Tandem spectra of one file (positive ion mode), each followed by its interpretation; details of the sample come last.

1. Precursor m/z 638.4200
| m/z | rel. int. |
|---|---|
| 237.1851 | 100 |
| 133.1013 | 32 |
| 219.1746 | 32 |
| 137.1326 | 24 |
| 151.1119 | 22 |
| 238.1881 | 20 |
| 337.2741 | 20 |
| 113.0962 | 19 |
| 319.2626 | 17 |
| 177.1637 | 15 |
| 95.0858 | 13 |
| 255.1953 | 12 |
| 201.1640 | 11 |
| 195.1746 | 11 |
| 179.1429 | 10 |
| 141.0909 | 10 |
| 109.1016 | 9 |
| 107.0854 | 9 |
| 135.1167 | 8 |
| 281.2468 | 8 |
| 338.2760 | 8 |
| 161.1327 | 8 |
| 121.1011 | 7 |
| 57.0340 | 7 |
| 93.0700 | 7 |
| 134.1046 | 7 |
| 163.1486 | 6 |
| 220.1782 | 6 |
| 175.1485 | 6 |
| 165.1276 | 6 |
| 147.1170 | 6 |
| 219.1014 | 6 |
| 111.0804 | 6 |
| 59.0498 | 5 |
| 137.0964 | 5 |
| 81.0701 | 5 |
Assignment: Tentative formulas, best first: C42H56NO4+ (95% of fragment height); C35H61NO7P+ (95% of fragment height). Assuming C42H56NO4+: fragment formulas: 337.2741 C21H37O3+, 319.2626 C21H35O2+, 281.2468 C18H33O2+, 255.1953 C15H27O3+, 237.1851 C15H25O2+, 219.1746 C15H23O+, 219.1014 C13H15O3+, 201.1640 C15H21+, 195.1746 C13H23O+, 179.1429 C12H19O+, 177.1637 C13H21+, 175.1485 C13H19+, 165.1276 C11H17O+, 163.1486 C12H19+, 161.1327 C12H17+, 151.1119 C10H15O+, 147.1170 C11H15+, 141.0909 C8H13O2+, 137.1326 C10H17+, 137.0964 C9H13O+, 135.1167 C10H15+, 133.1013 C10H13+, 121.1011 C9H13+, 113.0962 C7H13O+, 111.0804 C7H11O+, 109.1016 C8H13+, 107.0854 C8H11+, 95.0858 C7H11+, 93.0700 C7H9+, 81.0701 C6H9+, 59.0498 C3H7O+, 57.0340 C3H5O+. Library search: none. Retention 16.9 min.

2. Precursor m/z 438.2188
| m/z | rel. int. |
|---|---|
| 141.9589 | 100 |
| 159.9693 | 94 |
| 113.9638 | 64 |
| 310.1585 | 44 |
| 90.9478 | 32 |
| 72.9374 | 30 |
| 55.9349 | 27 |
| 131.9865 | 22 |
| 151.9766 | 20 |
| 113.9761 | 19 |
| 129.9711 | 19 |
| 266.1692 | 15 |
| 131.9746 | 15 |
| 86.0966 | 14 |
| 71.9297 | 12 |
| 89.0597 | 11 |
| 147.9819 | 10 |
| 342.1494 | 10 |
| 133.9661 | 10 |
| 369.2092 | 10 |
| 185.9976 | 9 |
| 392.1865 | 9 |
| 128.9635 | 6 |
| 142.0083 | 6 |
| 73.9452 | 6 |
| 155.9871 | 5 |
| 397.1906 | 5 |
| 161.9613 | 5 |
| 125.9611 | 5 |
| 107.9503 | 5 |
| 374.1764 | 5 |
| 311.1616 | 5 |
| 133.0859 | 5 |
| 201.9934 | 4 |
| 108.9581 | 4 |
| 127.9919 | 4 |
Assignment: By mass alone: 89.0597 C4H9O2+, 86.0966 C5H12N+. Formula: undetermined. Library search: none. Retention 16.7 min.

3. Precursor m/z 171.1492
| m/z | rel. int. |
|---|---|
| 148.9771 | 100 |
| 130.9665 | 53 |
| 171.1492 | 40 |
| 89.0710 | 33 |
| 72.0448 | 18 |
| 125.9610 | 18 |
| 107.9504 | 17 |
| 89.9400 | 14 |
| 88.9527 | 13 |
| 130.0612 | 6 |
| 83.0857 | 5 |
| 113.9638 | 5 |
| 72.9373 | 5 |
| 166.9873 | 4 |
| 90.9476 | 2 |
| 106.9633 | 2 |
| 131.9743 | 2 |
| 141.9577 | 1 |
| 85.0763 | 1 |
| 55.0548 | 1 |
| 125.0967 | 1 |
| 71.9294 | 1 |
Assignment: Best ion formula, uncertain: C9H19N2O+. Some main peaks are unassigned, so the spectrum may be mixed. Retention 16.8 min.

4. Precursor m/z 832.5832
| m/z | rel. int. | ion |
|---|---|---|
| 146.9819 | 100 | C2H5NaO4P+ |
| 86.0966 | 65 | C5H12N+ |
| 649.5181 | 15 |  |
| 71.0859 | 7 | C5H11+ |
| 95.0856 | 7 | C7H11+ |
| 57.0704 | 7 | C4H9+ |
| 81.0701 | 7 | C6H9+ |
| 341.3069 | 6 |  |
| 91.0543 | 6 | C7H7+ |
| 67.0546 | 6 | C5H7+ |
| 71.0733 | 5 |  |
| 79.0546 | 4 |  |
| 105.0699 | 4 |  |
| 85.1013 | 4 |  |
| 119.0858 | 4 |  |
| 184.0735 | 4 |  |
| 93.0701 | 3 |  |
| 109.1010 | 3 |  |
| 773.5103 | 3 |  |
| 650.5189 | 3 |  |
| 69.0703 | 3 |  |
| 83.0856 | 3 |  |
| 117.0700 | 2 |  |
| 55.0547 | 2 |  |
| 107.0858 | 2 |  |
| 97.1013 | 2 |  |
| 87.1000 | 2 |  |
| 133.1011 | 2 |  |
| 147.9857 | 2 |  |
| 124.9998 | 1 |  |
| 123.1167 | 1 |  |
Assignment: C46H84NNaO8P+; most likely C46H84NO8P as [M+Na]+. No structure assigned. Class: Glycerophospholipids. Retention 16.6 min.

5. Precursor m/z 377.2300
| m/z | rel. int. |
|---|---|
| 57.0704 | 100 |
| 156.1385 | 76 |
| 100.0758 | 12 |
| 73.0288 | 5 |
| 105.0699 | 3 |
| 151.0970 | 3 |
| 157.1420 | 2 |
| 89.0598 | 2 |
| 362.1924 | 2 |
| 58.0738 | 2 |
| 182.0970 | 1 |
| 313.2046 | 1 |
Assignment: By mass alone: 156.1385 C9H18NO+, 100.0758 C5H10NO+, 73.0288 C3H5O2+, 57.0704 C4H9+. Formula: undetermined. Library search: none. Retention 16.7 min.

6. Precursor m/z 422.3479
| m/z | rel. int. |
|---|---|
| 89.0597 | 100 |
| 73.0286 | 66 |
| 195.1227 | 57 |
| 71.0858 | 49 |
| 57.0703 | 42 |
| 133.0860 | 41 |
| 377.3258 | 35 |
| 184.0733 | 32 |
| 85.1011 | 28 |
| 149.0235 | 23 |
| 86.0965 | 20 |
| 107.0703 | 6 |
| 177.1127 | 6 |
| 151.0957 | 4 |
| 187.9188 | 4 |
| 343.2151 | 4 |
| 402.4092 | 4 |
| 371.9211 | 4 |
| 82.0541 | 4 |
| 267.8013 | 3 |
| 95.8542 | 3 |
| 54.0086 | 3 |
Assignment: Precursor loses CH3NO to 377.3258. Tentative formulas, best first: C22H48NO6+ (85% of fragment height). Assuming C22H48NO6+: fragment formulas: 377.3258 C21H45O5+, 195.1227 C8H19O5+, 151.0957 C6H15O4+, 107.0703 C4H11O3+, 85.1011 C6H13+, 73.0286 C3H5O2+, 71.0858 C5H11+, 57.0703 C4H9+. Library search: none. Retention 16.6 min.

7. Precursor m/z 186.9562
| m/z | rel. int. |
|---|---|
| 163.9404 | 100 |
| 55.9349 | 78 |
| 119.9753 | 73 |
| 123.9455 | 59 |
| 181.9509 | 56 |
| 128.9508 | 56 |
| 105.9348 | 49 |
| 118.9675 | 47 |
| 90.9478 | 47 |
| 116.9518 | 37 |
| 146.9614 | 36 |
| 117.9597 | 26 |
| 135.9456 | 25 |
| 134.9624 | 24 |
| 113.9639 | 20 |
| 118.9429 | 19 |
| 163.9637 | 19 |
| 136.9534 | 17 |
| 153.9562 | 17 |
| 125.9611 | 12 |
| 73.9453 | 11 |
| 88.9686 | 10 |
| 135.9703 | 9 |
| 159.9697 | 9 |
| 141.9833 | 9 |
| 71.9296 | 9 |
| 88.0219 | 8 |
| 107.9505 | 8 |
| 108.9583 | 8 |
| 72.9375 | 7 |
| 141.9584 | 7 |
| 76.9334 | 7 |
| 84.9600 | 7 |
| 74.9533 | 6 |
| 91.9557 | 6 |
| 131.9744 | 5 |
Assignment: Reads as inorganic or metal-containing ion. Retention 16.7 min.

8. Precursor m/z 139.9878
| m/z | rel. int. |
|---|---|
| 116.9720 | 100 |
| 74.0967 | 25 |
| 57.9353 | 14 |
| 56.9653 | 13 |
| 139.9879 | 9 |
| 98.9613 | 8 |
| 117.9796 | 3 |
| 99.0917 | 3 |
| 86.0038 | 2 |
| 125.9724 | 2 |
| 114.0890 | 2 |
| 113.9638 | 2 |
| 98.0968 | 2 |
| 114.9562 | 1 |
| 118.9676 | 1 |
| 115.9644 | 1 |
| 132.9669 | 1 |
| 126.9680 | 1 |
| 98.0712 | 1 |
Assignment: Likely nickel adduct ion: NiC4H6N2+. Retention 16.8 min.

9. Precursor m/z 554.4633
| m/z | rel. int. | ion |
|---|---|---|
| 89.0599 | 100 |  |
| 133.0859 | 41 |  |
| 71.0859 | 26 | C5H11+ |
| 57.0703 | 21 | C4H9+ |
| 85.1012 | 18 | C6H13+ |
| 177.1122 | 13 |  |
| 73.0651 | 5 | C4H9O+ |
| 327.2014 | 5 | C14H31O8+ |
| 447.3464 | 4 |  |
| 73.0288 | 4 | C3H5O2+ |
| 140.0681 | 3 |  |
| 97.1016 | 3 |  |
| 117.0914 | 3 |  |
| 86.0965 | 3 |  |
| 83.0856 | 3 |  |
| 99.1171 | 3 |  |
| 255.2316 | 3 |  |
| 537.4377 | 3 |  |
| 199.2311 | 2 |  |
| 258.1319 | 2 |  |
| 69.0701 | 2 |  |
| 127.0768 | 2 |  |
| 92.0124 | 2 |  |
| 155.1838 | 2 |  |
| 128.1409 | 2 |  |
| 50.0115 | 2 |  |
Assignment: Tentatively CCCCCCCCCCCCCCCOCCOCCOCCOCCOCCOCCOCCO or a related isomer (C29H60O8, [M+NH4]+). Retention 16.6 min.
Possible structures for C29H60O8 [M+NH4]+ (probability): CCCCCCCCCCCCCCCOCCOCCOCCOCCOCCOCCOCCO: 64%; none of these: 36%

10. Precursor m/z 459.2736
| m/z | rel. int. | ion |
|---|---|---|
| 275.1277 | 100 | C16H19O4+ (C11H20O2 lost) |
| 317.1383 | 81 | C18H21O5+ (C9H18O lost) |
| 335.1475 | 44 |  |
| 459.2738 | 35 | C27H39O6+ precursor |
| 233.0817 | 17 | C13H13O4+ |
| 119.0855 | 14 | C9H11+ |
| 318.1433 | 13 |  |
| 69.0702 | 5 | C5H9+ |
| 95.0856 | 5 | C7H11+ |
| 289.1438 | 5 | C17H21O4+ (C10H18O2 lost) |
| 301.1412 | 4 |  |
| 90.9764 | 4 |  |
| 188.0704 | 4 |  |
| 394.2958 | 4 |  |
| 288.2169 | 3 |  |
| 422.5186 | 3 |  |
| 157.8112 | 3 |  |
Assignment: C27H39O6+; most likely C27H38O6 as [M+H]+. No structure assigned. Retention 16.6 min.

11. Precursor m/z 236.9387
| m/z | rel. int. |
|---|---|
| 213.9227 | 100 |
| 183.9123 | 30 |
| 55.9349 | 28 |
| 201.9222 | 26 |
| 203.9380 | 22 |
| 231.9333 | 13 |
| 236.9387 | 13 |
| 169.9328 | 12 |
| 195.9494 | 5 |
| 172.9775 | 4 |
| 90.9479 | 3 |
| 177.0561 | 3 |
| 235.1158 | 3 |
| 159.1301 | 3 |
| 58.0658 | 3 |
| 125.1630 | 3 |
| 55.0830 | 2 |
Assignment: Reads as inorganic or metal-containing ion. Retention 16.6 min.

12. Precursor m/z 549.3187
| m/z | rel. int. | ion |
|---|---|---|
| 357.1312 | 100 | C18H22NaO6+ (C14H24 lost) |
| 549.3188 | 51 | C32H46NaO6+ precursor |
| 481.2563 | 44 | C27H38NaO6+ (C5H8 lost) |
| 358.1352 | 11 |  |
| 421.2354 | 9 | C25H34NaO4+ (C7H12O2 lost) |
| 297.1093 | 8 | C16H18NaO4+ |
| 325.1408 | 7 | C18H22NaO4+ |
| 482.2606 | 6 |  |
| 339.1207 | 6 | C18H20NaO5+ |
| 384.1551 | 4 |  |
| 480.2480 | 4 |  |
| 353.1729 | 3 |  |
| 369.1314 | 3 |  |
| 383.1474 | 3 |  |
| 69.0702 | 3 |  |
| 437.1924 | 3 |  |
| 413.1936 | 3 |  |
| 412.1839 | 2 |  |
| 411.1779 | 2 |  |
| 479.2416 | 2 |  |
| 341.0998 | 2 |  |
| 285.1095 | 2 |  |
| 299.1252 | 1 |  |
| 311.1244 | 1 |  |
| 269.0787 | 1 |  |
Assignment: Tentatively C=C(C)C(CC=C(C)C)CC1(CC=C(C)C)C(=O)C2=C(OC(C)C(C)C2=O)C(C(CCC)CC(=O)O)=C1O or a related isomer (C32H46O6, [M+Na]+). Retention 16.7 min.
Possible structures for C32H46O6 [M+Na]+ (probability): C=C(C)C(CC=C(C)C)CC1(CC=C(C)C)C(=O)C2=C(OC(C)C(C)C2=O)C(C(CCC)CC(=O)O)=C1O: 12%; C=C(C)CCC1(CC2CC(C(=C)C)C2(C)C)C(=O)C2=C(OC(C)C(C)C2=O)C(C(CCC)CC(=O)O)=C1O: 12%; C=C(C)C1C(CC2(CC=C(C)C)C(=O)C(C(CCC)CC(=O)O)=C3OC(C)(C)CC(=O)C3=C2O)CC1(C)C: 7%; C=C(C)CCC(CC1(CC=C(C)C)C(=O)C(C(CCC)CC(=O)O)=C(O)C2=C1OC(C)C(C)C2=O)C(=C)C: 6%; none of these: 63%

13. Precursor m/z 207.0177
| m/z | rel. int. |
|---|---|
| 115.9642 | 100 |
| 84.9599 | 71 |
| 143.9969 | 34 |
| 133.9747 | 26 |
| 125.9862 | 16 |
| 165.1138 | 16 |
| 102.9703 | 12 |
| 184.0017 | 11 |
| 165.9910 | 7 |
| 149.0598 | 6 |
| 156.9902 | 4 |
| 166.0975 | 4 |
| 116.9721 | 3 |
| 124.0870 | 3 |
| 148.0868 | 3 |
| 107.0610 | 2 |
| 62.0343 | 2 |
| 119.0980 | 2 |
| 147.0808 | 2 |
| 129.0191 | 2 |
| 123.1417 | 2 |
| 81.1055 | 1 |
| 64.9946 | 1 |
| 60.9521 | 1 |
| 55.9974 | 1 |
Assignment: Reads as inorganic or metal-containing ion. Retention 16.6 min.

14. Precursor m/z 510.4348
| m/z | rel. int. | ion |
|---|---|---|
| 89.0598 | 100 |  |
| 133.0861 | 57 |  |
| 71.0860 | 29 | C5H11+ |
| 57.0703 | 22 | C4H9+ |
| 85.1013 | 19 | C6H13+ |
| 283.1752 | 19 | C12H27O7+ |
| 177.1125 | 12 |  |
| 73.0287 | 5 | C3H5O2+ |
| 493.4094 | 5 | C27H57O7+ (NH3 lost) |
| 165.9373 | 3 |  |
| 99.1167 | 3 |  |
| 105.9456 | 3 |  |
| 104.9684 | 2 |  |
| 82.0623 | 2 |  |
Assignment: Tentatively CCCCCCCCCCCCCCCOCCOCCOCCOCCOCCOCCO or a related isomer (C27H56O7, [M+NH4]+). Class: Organooxygen compounds. Retention 16.7 min.
Possible structures for C27H56O7 [M+NH4]+ (probability): CCCCCCCCCCCCCCCOCCOCCOCCOCCOCCOCCO: 65%; none of these: 35%

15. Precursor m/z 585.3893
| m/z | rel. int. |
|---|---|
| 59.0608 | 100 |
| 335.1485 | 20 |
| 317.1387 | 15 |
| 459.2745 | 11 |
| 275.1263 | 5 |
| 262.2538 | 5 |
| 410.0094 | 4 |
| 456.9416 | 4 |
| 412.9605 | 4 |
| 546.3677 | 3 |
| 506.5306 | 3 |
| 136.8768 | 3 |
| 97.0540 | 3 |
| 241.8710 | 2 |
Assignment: By mass alone: 59.0608 C2H7N2+. Tentative formulas, best first: C34H53N2O6+ (64% of fragment height). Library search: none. Retention 16.6 min.

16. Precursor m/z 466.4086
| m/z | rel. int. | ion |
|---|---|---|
| 89.0598 | 100 |  |
| 133.0861 | 57 |  |
| 57.0705 | 30 | C4H9+ |
| 239.1495 | 24 | C10H23O6+ |
| 71.0860 | 23 | C5H11+ |
| 85.1013 | 16 | C6H13+ |
| 449.3838 | 15 | C25H53O6+ (NH3 lost) |
| 73.0287 | 7 | C3H5O2+ |
| 177.1126 | 6 |  |
| 421.3544 | 4 |  |
| 151.0964 | 3 |  |
| 299.2932 | 3 |  |
| 73.0649 | 3 |  |
| 97.1010 | 3 |  |
Assignment: Tentatively CCCCCCCCCCCCCCCOCCOCCOCCOCCOCCO or a related isomer (C25H52O6, [M+NH4]+). Retention 16.8 min.
Possible structures for C25H52O6 [M+NH4]+ (probability): CCCCCCCCCCCCCCCOCCOCCOCCOCCOCCO: 58%; none of these: 42%

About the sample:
MS platform: Q-Exactive plus
Run type: standard
Material: NIH standard mixture
Method: MS1 resolution 35K, TOP4
Dose: concentration level 1
Data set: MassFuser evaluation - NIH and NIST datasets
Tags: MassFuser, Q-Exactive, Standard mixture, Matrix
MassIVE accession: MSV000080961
